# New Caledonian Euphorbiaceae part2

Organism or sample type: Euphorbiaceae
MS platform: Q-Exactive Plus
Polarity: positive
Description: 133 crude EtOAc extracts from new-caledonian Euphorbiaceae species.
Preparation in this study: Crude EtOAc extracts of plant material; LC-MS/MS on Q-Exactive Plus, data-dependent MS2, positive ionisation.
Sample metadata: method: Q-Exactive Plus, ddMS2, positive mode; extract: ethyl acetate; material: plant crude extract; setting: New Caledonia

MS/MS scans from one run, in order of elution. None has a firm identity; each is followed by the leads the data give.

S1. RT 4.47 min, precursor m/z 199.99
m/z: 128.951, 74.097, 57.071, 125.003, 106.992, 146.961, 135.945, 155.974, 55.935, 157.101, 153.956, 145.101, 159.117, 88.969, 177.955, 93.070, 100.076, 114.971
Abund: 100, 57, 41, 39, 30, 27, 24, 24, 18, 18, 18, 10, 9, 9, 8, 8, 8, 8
Reads as iron adduct ion (FeC4H13O3Cl+).

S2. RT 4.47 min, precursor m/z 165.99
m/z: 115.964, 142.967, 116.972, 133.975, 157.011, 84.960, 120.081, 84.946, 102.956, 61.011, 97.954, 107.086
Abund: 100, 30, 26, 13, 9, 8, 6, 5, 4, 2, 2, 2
Likely inorganic or metal-containing ion.

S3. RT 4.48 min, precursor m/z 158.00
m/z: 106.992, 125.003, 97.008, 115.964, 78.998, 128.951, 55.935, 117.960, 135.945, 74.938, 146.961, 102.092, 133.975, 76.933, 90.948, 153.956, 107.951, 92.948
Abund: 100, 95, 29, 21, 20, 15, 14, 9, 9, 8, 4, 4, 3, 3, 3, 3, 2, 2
Likely inorganic or metal-containing ion. This scan alone may not settle the call.

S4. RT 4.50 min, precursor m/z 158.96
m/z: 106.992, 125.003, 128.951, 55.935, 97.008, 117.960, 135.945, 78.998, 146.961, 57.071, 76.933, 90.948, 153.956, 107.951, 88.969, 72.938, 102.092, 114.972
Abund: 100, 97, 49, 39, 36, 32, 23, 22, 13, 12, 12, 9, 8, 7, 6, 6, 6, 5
Reads as calcium adduct ion (CaC4H2NO2Na+).

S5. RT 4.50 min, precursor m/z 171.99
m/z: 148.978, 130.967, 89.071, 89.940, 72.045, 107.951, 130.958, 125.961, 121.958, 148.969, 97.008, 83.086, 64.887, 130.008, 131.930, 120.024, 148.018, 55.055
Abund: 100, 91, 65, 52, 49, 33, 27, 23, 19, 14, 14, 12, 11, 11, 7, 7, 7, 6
Likely inorganic or metal-containing ion.

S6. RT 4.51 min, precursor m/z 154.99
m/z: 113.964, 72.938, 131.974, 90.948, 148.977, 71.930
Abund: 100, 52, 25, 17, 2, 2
Likely inorganic or metal-containing ion.

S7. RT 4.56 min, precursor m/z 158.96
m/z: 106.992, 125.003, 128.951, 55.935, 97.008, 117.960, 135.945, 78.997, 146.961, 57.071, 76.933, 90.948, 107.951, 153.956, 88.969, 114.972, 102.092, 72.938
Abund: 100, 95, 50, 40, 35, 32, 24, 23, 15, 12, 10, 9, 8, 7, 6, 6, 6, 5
Reads as calcium adduct ion (CaC4H2NO2Na+).

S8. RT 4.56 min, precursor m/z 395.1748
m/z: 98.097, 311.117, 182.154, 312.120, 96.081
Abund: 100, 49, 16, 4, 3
By mass alone: 98.097 C6H12N+. Formula: undetermined. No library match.

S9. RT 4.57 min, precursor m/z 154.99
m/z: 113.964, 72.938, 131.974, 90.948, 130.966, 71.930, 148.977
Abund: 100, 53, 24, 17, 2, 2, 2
Likely inorganic or metal-containing ion.

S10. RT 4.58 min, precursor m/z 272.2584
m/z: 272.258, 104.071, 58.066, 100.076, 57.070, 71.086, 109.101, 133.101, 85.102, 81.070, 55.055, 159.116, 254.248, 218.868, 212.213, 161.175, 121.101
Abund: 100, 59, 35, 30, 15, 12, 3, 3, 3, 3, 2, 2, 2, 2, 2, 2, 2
By mass alone: 104.071 C4H10NO2+, 100.076 C5H10NO+, 71.086 C5H11+, 57.070 C4H9+. Formula: undetermined. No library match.

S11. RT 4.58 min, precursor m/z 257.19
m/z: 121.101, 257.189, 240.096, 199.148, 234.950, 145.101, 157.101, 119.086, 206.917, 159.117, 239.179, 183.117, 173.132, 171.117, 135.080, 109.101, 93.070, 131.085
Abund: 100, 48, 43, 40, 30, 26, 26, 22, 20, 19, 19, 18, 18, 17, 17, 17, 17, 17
By mass alone: 145.101 C11H13+, 135.080 C9H11O+, 119.086 C9H11+, 109.101 C8H13+, 93.070 C7H9+. Formula: undetermined. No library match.

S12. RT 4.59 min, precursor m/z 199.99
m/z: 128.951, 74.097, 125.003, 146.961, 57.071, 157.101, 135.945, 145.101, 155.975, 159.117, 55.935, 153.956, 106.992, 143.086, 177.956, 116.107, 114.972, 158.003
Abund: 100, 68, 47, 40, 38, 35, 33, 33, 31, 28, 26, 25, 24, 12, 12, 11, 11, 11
Reads as iron adduct ion (FeC4H13O3Cl+).

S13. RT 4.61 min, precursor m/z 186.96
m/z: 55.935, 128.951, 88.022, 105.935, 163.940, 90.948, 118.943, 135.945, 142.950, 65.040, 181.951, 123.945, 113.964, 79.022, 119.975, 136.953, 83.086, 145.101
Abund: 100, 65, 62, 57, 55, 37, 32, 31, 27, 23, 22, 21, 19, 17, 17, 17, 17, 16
Likely inorganic or metal-containing ion.

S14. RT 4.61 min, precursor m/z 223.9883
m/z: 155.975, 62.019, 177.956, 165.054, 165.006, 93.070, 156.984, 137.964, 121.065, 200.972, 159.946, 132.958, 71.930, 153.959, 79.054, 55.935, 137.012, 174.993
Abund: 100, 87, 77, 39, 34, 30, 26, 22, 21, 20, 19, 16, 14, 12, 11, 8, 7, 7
Likely inorganic or metal-containing ion.

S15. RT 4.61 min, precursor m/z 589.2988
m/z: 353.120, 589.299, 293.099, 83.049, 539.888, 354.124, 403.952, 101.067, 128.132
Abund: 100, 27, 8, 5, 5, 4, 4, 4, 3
Formula: undetermined. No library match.

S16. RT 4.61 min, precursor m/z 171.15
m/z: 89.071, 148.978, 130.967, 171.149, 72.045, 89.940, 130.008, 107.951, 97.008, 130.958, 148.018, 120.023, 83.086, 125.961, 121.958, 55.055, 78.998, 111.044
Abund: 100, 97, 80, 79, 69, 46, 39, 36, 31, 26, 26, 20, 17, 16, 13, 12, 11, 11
By mass alone: 89.071 C3H9N2O+, 83.086 C6H11+, 72.045 C3H6NO+. Formula: undetermined. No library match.

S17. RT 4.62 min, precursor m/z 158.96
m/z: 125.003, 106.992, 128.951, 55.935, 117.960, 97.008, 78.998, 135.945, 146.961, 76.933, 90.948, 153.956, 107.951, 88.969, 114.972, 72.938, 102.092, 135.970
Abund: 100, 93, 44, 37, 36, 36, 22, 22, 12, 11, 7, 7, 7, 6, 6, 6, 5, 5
Reads as calcium adduct ion (CaC4H2NO2Na+).

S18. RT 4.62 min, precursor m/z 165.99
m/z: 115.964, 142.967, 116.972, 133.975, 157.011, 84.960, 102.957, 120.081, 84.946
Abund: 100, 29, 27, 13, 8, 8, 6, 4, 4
Likely inorganic or metal-containing ion.

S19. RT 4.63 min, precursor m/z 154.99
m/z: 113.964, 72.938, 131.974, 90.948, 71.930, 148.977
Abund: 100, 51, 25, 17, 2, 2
Likely inorganic or metal-containing ion.

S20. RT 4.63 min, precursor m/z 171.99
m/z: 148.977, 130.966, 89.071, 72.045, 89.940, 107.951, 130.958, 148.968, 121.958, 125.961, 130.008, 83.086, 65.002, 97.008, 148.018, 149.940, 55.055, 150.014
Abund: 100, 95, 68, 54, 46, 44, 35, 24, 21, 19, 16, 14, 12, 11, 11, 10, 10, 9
Likely inorganic or metal-containing ion.

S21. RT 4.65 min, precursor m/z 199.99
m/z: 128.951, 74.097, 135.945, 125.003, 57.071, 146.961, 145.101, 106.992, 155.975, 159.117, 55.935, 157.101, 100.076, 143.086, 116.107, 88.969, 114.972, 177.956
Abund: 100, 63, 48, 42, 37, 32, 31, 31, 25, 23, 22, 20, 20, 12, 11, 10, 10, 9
Reads as iron adduct ion (FeC4H13O3Cl+).

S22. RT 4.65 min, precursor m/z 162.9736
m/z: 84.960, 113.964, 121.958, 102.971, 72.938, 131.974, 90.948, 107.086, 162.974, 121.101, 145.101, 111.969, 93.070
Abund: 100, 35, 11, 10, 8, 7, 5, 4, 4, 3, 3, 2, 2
Likely inorganic or metal-containing ion.

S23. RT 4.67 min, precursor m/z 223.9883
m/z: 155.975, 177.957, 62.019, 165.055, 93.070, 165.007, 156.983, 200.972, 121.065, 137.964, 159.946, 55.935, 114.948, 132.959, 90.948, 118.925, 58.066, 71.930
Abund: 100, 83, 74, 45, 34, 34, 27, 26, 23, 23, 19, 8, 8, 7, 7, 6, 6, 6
Reads as iron adduct ion (FeC7H8N2O3+).

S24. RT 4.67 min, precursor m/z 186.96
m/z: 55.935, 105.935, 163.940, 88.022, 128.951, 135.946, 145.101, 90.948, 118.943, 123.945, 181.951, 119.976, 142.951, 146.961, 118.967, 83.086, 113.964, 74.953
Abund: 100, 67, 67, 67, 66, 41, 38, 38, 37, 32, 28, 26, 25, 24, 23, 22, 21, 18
Likely inorganic or metal-containing ion.

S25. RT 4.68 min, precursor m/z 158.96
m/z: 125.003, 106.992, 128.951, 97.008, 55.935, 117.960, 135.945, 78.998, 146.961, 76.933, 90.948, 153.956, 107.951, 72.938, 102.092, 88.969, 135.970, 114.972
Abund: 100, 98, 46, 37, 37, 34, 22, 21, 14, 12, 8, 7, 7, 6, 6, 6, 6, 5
Reads as calcium adduct ion (CaC4H2NO2Na+).
